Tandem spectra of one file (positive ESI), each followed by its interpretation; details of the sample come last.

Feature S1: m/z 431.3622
strong (>30%): 149.108 [C9H13N2+] 167.119 [C9H15N2O+] 413.351 [C27H45N2O+ (H2O lost)] 431.362 [C27H47N2O2+ (precursor)]
medium (5-30%): 107.071 121.078 122.085 123.092 [C7H11N2+] 132.082 [C9H10N+] 134.084 149.071 [C8H9N2O+] 150.092 [C9H12NO+] 150.111 151.123 [C9H15N2+] 165.102 [C9H13N2O+] 168.102 [C9H14NO2+] 168.123 387.332 414.355
weak (<5%): 124.091 175.086 [C10H11N2O+] 415.328 [C26H43N2O2+ (CH4 lost)]
Assignment: Likely formula C27H46N2O2 ([M+H]+, ion C27H47N2O2+). Retention 511 s.

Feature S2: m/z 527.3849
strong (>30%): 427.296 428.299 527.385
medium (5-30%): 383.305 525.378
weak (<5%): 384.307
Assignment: Formula candidates: C32H51N2O4+, score 0.35. Retention 527 s.

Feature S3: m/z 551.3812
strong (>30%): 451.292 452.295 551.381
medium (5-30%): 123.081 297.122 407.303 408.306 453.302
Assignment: Formula candidates: C27H56N2O7P+, score 0.12. Retention 514 s.

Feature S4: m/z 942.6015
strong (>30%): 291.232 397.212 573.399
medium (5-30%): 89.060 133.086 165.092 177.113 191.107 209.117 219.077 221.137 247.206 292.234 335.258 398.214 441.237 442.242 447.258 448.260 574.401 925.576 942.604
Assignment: Neutral losses: NH3 to 925.576. Low-mass fragments fit 89.060 C4H9O2+. Retention 554 s.

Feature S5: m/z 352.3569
strong (>30%): 156.138 [C9H18NO+] 170.155 [C10H20NO+] 184.169 [C11H22NO+] 198.186 [C12H24NO+] 352.357 [C23H46NO+ (precursor)]
medium (5-30%): 87.057 88.116 95.066 107.084 110.102 116.105 123.090 124.090 128.142 [C8H18N+] 142.120 172.086 212.201 [C13H26NO+] 213.115 230.137 240.232 [C15H30NO+] 283.288 310.309 [C20H40NO+ (C3H6 lost)]
Assignment: Likely amylamine-C18:1, CCCCCCCCC=CCCCCCCCC(=O)NCCCCC or a close isomer (C23H45NO, [M+H]+). Class: Fatty Acyls. Retention 562 s.
Ranked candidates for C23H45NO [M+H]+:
- 0.21 amylamine-C18:1, CCCCCCCCC=CCCCCCCCC(=O)NCCCCC
- 0.79 other

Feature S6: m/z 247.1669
strong (>30%): 124.087 [C6H10N3+]
medium (5-30%): 87.042 101.063 107.062 [C6H7N2+] 125.091 148.088 [C8H10N3+ (C4H9N3 lost)] 149.087
weak (<5%): 62.972 130.093 155.078 162.104 [C9H12N3+ (C3H7N3 lost)] 165.112 [C8H13N4+ (C4H6N2 lost)] 189.081
Assignment: Best ion formula, uncertain: C12H19N6+. Retention 545 s.

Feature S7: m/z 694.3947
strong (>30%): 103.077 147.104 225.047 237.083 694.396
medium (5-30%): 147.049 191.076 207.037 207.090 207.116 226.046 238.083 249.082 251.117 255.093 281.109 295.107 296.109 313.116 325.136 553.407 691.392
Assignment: Low-mass fragments fit 103.077 C5H11O2+. Retention 536 s.

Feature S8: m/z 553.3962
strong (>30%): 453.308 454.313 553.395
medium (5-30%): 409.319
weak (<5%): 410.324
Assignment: Likely formula C32H54N2O4 ([M+Na]+, ion C32H54N2NaO4+). This ion alone may not settle the call. Retention 541 s.

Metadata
MS platform: maXis
Study design: Background analysis of catchall buccal swabs, run without human sample material, to characterise chemical background from the swab itself. Swab extracts and zero-volume injections were analysed by positive-mode LC-MS/MS.
Run type: blank
Method: C18 reversed phase, positive mode, LC-MS/MS, maXis Impact
Dataset: Swab background analysis of catchall buccal swabs
